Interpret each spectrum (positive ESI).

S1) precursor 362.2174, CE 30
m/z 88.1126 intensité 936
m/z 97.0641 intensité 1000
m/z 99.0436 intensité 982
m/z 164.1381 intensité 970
Ion formula probably C17H32NO7+. tR 17.6 min.
Peak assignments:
  97.0641: C6H9O+
  99.0436: C5H7O2+

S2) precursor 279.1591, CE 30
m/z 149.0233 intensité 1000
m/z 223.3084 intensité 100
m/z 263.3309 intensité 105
The ion is C16H23O4+. A better scan would help confirm this. tR 17.6 min.
Ranked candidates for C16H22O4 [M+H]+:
  Dibutyl phthalate, CCCCOC(=O)c1ccccc1C(=O)OCCCC, p=23%
  Octyl hydrogen phthalate, CCCCCCCCOC(=O)c1ccccc1C(=O)O, p=5%
  MEHP, CCCCC(CC)COC(=O)c1ccccc1C(=O)O, p=5%
  Diisobutyl phthalate, CC(C)COC(=O)c1ccccc1C(=O)OCC(C)C, p=4%
  2-Methyl butyl propyl phthalate, CCCOC(=O)c1ccccc1C(=O)OCC(C)CC, p=3%
  other, p=60%
Peak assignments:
  149.0233: C8H5O3+

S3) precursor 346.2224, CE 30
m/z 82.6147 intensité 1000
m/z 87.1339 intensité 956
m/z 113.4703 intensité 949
Ion formula probably C17H32NO6+. A better scan would help confirm this. Some main peaks are unassigned, so the spectrum may be mixed. tR 17.6 min.

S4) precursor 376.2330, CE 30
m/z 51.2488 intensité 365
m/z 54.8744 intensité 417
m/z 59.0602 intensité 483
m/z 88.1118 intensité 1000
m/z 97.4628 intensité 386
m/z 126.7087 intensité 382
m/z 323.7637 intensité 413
Ion formula probably C18H34NO7+. A better scan would help confirm this. Some main peaks are unassigned, so the spectrum may be mixed. tR 17.6 min.

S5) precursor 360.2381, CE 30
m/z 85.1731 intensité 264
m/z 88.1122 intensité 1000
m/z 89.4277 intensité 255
Ion formula probably C18H34NO6+. Another ion of the same compound would help confirm this. The spectrum may be mixed. tR 17.6 min.
Peak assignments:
  88.1122: C5H14N+

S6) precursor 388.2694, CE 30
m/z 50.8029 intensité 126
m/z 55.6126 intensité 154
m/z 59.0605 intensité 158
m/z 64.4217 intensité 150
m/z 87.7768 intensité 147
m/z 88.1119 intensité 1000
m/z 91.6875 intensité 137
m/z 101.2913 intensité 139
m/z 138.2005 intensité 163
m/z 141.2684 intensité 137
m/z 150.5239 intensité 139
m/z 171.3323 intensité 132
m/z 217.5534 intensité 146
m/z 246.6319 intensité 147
Ion formula probably C20H38NO6+. Another ion of the same compound would help confirm this. Some main peaks are unassigned, so the spectrum may be mixed. The spectrum may be mixed. tR 17.6 min.

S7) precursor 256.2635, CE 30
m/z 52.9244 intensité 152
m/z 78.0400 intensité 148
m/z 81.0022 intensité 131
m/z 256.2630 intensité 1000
Ion formula probably C16H34NO+. tR 17.6 min.

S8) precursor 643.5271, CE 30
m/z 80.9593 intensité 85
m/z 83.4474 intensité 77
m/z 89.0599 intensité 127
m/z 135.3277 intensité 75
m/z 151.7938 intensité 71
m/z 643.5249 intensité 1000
Ion formula probably C39H72NaO5+. Another ion of the same compound would help confirm this. tR 17.6 min.

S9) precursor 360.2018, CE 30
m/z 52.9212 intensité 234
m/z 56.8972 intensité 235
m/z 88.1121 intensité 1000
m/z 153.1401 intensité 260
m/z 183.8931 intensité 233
Ion formula probably C17H30NO7+. Another ion of the same compound would help confirm this. The spectrum may be mixed. tR 17.6 min.
Peak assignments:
  88.1121: C5H14N+

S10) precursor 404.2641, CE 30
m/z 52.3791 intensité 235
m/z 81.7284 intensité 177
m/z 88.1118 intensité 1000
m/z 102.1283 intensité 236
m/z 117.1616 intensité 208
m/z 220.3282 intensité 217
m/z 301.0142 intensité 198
Ion formula probably C20H38NO7+. Another ion of the same compound would help confirm this. tR 17.7 min.
Peak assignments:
  88.1118: C5H14N+
  102.1283: C6H16N+

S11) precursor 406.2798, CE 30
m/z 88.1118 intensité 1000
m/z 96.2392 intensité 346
Ion formula probably C20H40NO7+. A better scan would help confirm this. The spectrum may be mixed. tR 17.7 min.
Peak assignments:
  88.1118: C5H14N+

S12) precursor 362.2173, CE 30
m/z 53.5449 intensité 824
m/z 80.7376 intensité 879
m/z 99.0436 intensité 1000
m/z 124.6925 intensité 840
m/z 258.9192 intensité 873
The ion is C17H32NO7+. A better scan would help confirm this. Some main peaks are unassigned, so the spectrum may be mixed. tR 17.7 min.

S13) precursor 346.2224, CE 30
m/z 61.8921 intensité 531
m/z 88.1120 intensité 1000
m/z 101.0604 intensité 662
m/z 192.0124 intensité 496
Ion formula probably C17H32NO6+. A better scan would help confirm this. tR 17.7 min.
Peak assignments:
  88.1120: C5H14N+
  101.0604: C5H9O2+

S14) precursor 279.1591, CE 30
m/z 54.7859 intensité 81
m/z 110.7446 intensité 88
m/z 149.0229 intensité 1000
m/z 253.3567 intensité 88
The ion is C16H23O4+. A better scan would help confirm this. tR 17.7 min.
Ranked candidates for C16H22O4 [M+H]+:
  Dibutyl phthalate, CCCCOC(=O)c1ccccc1C(=O)OCCCC, p=29%
  Diisobutyl phthalate, CC(C)COC(=O)c1ccccc1C(=O)OCC(C)C, p=9%
  Octyl hydrogen phthalate, CCCCCCCCOC(=O)c1ccccc1C(=O)O, p=8%
  other, p=54%
Peak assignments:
  149.0229: C8H5O3+

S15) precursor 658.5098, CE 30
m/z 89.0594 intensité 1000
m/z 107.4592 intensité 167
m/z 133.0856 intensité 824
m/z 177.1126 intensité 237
Likely formula C33H68O11 ([M+NH4]+, ion C33H72NO11+). tR 17.7 min.
Ranked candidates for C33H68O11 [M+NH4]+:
  C13-Alcohol-10-ethoxylate, CCCCCCCCCCCCCOCCOCCOCCOCCOCCOCCOCCOCCOCCOCCO, p=23%
  CCCCCCCCCCCC(C)OCCOCCOCCOCCOCCOCCOCCOCCOCCOCCO, p=20%
  CC(C)CCCCCCCCCCOCCOCCOCCOCCOCCOCCOCCOCCOCCOCCO, p=5%
  other, p=52%
Peak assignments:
  89.0594: C4H9O2+
  133.0856: C6H13O3+
  177.1126: C8H17O4+

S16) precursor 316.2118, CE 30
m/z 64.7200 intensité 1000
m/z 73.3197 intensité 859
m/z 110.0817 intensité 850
Ion formula probably C16H30NO5+. A better scan would help confirm this. Some main peaks are unassigned, so the spectrum may be mixed. The spectrum may be mixed. tR 17.8 min.

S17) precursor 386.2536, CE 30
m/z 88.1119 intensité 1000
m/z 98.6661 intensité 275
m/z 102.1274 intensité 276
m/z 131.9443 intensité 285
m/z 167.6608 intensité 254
Ion formula probably C20H36NO6+. The spectrum may be mixed. tR 17.8 min.

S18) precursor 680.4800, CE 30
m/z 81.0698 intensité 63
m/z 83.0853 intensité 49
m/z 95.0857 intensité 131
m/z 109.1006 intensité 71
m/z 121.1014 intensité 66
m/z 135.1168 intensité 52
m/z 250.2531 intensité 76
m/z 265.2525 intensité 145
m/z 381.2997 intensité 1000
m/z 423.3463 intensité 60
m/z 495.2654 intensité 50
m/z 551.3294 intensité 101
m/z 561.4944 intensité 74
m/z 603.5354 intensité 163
Ion formula probably C42H67NO4P+. A better scan would help confirm this. The spectrum may be mixed. tR 17.8 min.

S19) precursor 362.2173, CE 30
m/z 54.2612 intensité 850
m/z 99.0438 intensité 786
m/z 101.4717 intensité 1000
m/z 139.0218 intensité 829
Ion formula probably C17H32NO7+. A better scan would help confirm this. Some main peaks are unassigned, so the spectrum may be mixed. tR 17.8 min.

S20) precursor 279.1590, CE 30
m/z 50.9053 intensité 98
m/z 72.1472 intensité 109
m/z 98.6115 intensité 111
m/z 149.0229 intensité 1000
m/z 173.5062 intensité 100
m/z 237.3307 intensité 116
Likely formula C16H22O4 ([M+H]+, ion C16H23O4+). A better scan would help confirm this. tR 17.8 min.
Ranked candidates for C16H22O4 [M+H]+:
  Dibutyl phthalate, CCCCOC(=O)c1ccccc1C(=O)OCCCC, p=30%
  Diisobutyl phthalate, CC(C)COC(=O)c1ccccc1C(=O)OCC(C)C, p=12%
  other, p=58%
Peak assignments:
  149.0229: C8H5O3+

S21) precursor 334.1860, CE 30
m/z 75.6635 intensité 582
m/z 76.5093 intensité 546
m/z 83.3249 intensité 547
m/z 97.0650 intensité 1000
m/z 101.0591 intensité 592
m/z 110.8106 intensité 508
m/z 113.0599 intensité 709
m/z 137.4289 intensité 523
The ion is C15H28NO7+. Some main peaks are unassigned, so the spectrum may be mixed. The spectrum may be mixed. tR 17.8 min.

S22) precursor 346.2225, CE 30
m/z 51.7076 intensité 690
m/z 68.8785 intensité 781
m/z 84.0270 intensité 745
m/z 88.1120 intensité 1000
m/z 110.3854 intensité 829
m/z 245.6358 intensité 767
Ion formula probably C17H32NO6+. A better scan would help confirm this. Some main peaks are unassigned, so the spectrum may be mixed. tR 17.8 min.

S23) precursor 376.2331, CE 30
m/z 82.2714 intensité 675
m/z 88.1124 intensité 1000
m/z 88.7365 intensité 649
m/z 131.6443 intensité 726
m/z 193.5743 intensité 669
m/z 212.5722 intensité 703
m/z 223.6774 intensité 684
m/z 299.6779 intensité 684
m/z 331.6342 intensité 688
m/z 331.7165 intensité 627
Ion formula probably C18H34NO7+. A better scan would help confirm this. Some main peaks are unassigned, so the spectrum may be mixed. tR 17.8 min.

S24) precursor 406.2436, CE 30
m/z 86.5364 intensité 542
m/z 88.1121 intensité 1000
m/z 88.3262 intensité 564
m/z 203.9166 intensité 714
Ion formula probably C19H36NO8+. A better scan would help confirm this. Some main peaks are unassigned, so the spectrum may be mixed. tR 17.8 min.

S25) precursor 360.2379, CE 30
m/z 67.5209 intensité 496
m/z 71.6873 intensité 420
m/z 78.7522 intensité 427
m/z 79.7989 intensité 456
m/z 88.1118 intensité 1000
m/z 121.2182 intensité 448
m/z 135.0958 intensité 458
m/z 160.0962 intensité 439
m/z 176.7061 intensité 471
The ion is C18H34NO6+. Some main peaks are unassigned, so the spectrum may be mixed. The spectrum may be mixed. tR 17.8 min.

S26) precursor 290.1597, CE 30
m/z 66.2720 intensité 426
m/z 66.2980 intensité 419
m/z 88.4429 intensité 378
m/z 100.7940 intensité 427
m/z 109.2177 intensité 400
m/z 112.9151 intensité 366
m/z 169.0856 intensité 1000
The ion is C13H24NO6+. A better scan would help confirm this. Some main peaks are unassigned, so the spectrum may be mixed. tR 17.8 min.

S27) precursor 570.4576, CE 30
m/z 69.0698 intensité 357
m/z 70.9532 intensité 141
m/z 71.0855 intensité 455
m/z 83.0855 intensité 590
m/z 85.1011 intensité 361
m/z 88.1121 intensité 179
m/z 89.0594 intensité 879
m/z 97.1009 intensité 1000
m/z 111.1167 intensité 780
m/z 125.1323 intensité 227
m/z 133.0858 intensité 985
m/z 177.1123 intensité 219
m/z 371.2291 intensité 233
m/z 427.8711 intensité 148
Likely formula C29H60O9 ([M+NH4]+, ion C29H64NO9+). The spectrum may be mixed. tR 17.9 min.
Ranked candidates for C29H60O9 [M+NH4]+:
  CCCCCCCCCCCCCOCCOCCOCCOCCOCCOCCOCCOCCO, p=14%
  CC(C)CCCCCCCCCCOCCOCCOCCOCCOCCOCCOCCOCCO, p=6%
  other, p=80%
Peak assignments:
  69.0698: C5H9+
  71.0855: C5H11+
  83.0855: C6H11+
  85.1011: C6H13+
  89.0594: C4H9O2+
  97.1009: C7H13+
  111.1167: C8H15+
  125.1323: C9H17+
  133.0858: C6H13O3+
  177.1123: C8H17O4+

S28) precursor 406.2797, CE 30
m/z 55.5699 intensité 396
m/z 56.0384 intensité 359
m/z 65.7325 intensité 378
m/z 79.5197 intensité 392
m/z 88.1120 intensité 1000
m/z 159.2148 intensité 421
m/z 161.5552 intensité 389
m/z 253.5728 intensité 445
Ion formula probably C20H40NO7+. A better scan would help confirm this. Some main peaks are unassigned, so the spectrum may be mixed. The spectrum may be mixed. tR 17.9 min.

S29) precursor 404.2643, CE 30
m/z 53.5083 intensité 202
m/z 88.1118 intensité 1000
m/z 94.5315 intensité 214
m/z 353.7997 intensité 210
Ion formula probably C20H38NO7+. Another ion of the same compound would help confirm this. tR 17.9 min.
Peak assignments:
  88.1118: C5H14N+

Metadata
Species: Caenorhabditis elegans
Instrument: Thermo Orbitrap ID-X Tribrid
Study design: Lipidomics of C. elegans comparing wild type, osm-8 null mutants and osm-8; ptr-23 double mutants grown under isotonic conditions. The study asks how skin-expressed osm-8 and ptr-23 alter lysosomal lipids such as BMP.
Run details: material: whole worms (day 1 adults); medium: NGM plates with OP50, 51 mM NaCl; time: day 1 adult; method: positive mode lipidomics, C18; genotype: wild type
Dataset: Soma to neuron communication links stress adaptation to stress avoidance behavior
